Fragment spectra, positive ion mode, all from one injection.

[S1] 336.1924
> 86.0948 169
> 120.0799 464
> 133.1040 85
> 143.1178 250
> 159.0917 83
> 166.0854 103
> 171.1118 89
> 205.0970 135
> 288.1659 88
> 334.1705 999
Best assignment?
Best ion formula, uncertain: C17H26N3O4+. RT 3.0 min.

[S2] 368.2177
> 86.0940 508
> 110.0711 485 "C5H8N3+"
> 120.0801 527 "C8H10N+"
> 140.0696 552 "C7H10NO2+"
> 166.0862 542 "C9H12NO2+"
> 173.1289 999
> 201.1228 730 "C9H17N2O3+"
> 215.1383 340 "C10H19N2O3+"
> 291.1710 333
> 366.1966 386
What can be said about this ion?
C18H30N3O5+; most likely C18H29N3O5 as [M+H]+. No structure assigned. A better scan would help confirm this. RT 3.1 min.

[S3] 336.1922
> 86.0925 310
> 120.0800 999 "C8H10N+"
> 121.0837 142
> 132.1015 241 "C6H14NO2+"
> 147.1143 101
> 177.1014 507 "C10H13N2O+"
> 205.0979 486
> 288.1664 123
> 334.1699 472
> 336.1945 284
Best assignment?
C17H26N3O4+; most likely C17H25N3O4 as [M+H]+. No structure assigned. A better scan would help confirm this. RT 3.0 min.
Possible structures for C17H25N3O4 [M+H]+ (probability): Phe-Gly-Leu, CC(C)CC(NC(=O)CNC(=O)C(N)Cc1ccccc1)C(=O)O: 11% | Gly-Phe-Leu, CC(C)CC(NC(=O)C(Cc1ccccc1)NC(=O)CN)C(=O)O: 11% | Leu-Gly-Phe, CC(C)CC(N)C(=O)NCC(=O)NC(Cc1ccccc1)C(=O)O: 7% | Phe-Gly-Ile, CCC(C)C(NC(=O)CNC(=O)C(N)Cc1ccccc1)C(=O)O: 5% | Gly-Phe-Ile, CCC(C)C(NC(=O)C(Cc1ccccc1)NC(=O)CN)C(=O)O: 4% | none of these: 62%

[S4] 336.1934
> 86.0943 510
> 120.0797 994 "C8H10N+"
> 129.1015 251 "C6H13N2O+"
> 143.1179 999 "C7H15N2O+"
> 171.1120 193 "C8H15N2O2+"
> 205.1009 231 "C16H13+"
> 229.1523 158
> 288.1594 146
> 334.1674 579
> 336.1902 337 "precursor"
Best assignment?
Best ion formula, uncertain: C17H26N3O4+. RT 3.0 min.
Possible structures for C17H25N3O4 [M+H]+ (probability): Gly-Leu-Phe, CC(C)CC(NC(=O)CN)C(=O)NC(Cc1ccccc1)C(=O)O: 31% | Leu-Gly-Phe, CC(C)CC(N)C(=O)NCC(=O)NC(Cc1ccccc1)C(=O)O: 8% | Phe-Gly-Leu, CC(C)CC(NC(=O)CNC(=O)C(N)Cc1ccccc1)C(=O)O: 4% | none of these: 57%

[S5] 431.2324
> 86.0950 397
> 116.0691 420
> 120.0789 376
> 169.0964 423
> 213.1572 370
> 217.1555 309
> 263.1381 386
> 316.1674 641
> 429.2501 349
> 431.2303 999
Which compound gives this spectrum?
Fragments with one fitting formula: 169.0964 C8H13N2O2+. RT 3.0 min.

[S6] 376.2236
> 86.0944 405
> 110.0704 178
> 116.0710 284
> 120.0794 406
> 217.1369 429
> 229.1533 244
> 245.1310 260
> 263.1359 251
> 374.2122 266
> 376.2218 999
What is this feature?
Best ion formula, uncertain: C20H30N3O4+. RT 3.0 min.

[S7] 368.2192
> 86.0945 325
> 112.0756 208 "C6H10NO+"
> 116.0690 201
> 120.0793 507 "C8H10N+"
> 129.1019 139 "C6H13N2O+"
> 140.0699 999 "C7H10NO2+"
> 207.1108 249
> 225.1611 278
> 253.1536 499 "C13H21N2O3+"
> 366.2318 189
Annotation?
Best ion formula, uncertain: C18H30N3O5+. RT 3.0 min.
Possible structures for C18H29N3O5 [M+H]+ (probability): CCC(C)C(NC(=O)C1CCCN1C(C)=O)C(=O)N1CCCC1C(=O)O (in silico): 5% | CC(=O)N1CCCC1C(=O)NC(CC(C)C)C(=O)N1CCCC1C(=O)O (in silico): 5% | none of these: 90%

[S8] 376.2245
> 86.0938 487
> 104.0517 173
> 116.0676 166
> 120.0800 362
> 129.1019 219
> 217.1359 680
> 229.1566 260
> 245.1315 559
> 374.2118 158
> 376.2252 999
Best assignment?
Fragments with one fitting formula: 129.1019 C6H13N2O+, 120.0800 C8H10N+. Possible markers: 120.0800 (phenylalanine immonium). RT 3.1 min.

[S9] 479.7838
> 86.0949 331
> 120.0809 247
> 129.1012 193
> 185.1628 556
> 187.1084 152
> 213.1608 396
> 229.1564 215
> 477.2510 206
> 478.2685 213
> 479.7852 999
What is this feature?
Fragments with one fitting formula: 120.0809 C8H10N+. Possible markers: 120.0809 (phenylalanine immonium). RT 3.0 min.

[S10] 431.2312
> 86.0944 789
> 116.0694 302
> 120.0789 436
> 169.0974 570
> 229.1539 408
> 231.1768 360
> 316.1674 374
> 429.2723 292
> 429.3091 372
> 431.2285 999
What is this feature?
Best ion formula, uncertain: C22H31N4O5+. A better scan would help confirm this. RT 3.0 min.

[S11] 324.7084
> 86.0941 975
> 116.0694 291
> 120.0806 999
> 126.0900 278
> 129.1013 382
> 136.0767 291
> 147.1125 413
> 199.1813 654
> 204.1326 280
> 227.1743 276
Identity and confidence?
Fragments with one fitting formula: 120.0806 C8H10N+, 116.0694 C5H10NO2+. Possible markers: 120.0806 (phenylalanine immonium). RT 3.0 min.

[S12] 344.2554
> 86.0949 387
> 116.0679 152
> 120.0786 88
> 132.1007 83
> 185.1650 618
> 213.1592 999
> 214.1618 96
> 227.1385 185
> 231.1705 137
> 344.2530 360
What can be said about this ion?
Composition C17H34N3O4+; not identified further. A better scan would help confirm this. RT 3.0 min.

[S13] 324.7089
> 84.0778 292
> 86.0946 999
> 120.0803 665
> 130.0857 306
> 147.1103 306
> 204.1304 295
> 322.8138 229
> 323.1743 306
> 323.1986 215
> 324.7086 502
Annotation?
Fragments with one fitting formula: 120.0803 C8H10N+. Possible markers: 120.0803 (phenylalanine immonium). RT 3.0 min.

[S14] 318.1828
> 84.0786 243
> 86.0935 208
> 120.0806 398 "C8H10N+"
> 129.1013 345 "C6H13N2O+"
> 132.0805 338 "C9H10N+"
> 144.0800 219 "C10H10N+"
> 147.0755 196 "C5H11N2O3+"
> 159.0895 999
> 301.1538 554 "C17H21N2O3+ (loss of NH3)"
> 318.1826 480 "precursor"
Annotation?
Best ion formula, uncertain: C17H24N3O3+. Likely class: Carboxylic acids and derivatives. RT 3.0 min.
Possible structures for C17H23N3O3 [M+H]+ (probability): tryptophylisoleucine, CCC(C)C(NC(=O)C(N)Cc1c[nH]c2ccccc12)C(=O)O: 38% | CC(C)CC(NC(=O)C(N)Cc1c[nH]c2ccccc12)C(=O)O: 7% | none of these: 55%

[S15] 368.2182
> 86.0948 369
> 112.0748 225 "C6H10NO+"
> 116.0688 259
> 120.0795 311 "C8H10N+"
> 129.1015 165 "C6H13N2O+"
> 140.0705 999 "C7H10NO2+"
> 166.0845 139 "C9H12NO2+"
> 207.1116 166 "C11H15N2O2+"
> 225.1578 407 "C12H21N2O2+"
> 253.1559 644 "C16H19N3+•"
Best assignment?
Best ion formula, uncertain: C18H30N3O5+. A better scan would help confirm this. RT 3.0 min.
Possible structures for C18H29N3O5 [M+H]+ (probability): CCC(C)C(NC(=O)C1CCCN1C(C)=O)C(=O)N1CCCC1C(=O)O (in silico): 7% | CC(=O)N1CCCC1C(=O)NC(CC(C)C)C(=O)N1CCCC1C(=O)O (in silico): 5% | none of these: 88%

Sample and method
Sample origin: Mus musculus
MS platform: maXis
Preparation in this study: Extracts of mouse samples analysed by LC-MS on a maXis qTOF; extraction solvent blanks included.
Genotype: Iga knockout
Model: MUP-uPA
Dataset: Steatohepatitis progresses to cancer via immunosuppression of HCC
